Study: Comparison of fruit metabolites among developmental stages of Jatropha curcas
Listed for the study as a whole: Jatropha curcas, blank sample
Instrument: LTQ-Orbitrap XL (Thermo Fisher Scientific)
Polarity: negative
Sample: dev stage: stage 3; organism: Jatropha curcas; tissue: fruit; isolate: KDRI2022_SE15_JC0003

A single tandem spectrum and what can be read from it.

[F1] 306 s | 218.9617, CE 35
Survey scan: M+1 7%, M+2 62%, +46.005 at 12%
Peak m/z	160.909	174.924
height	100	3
Best ion formula, uncertain: C8H5Cl2O3-. A better scan would help confirm this. Some main peaks are unassigned, so the spectrum may be mixed.
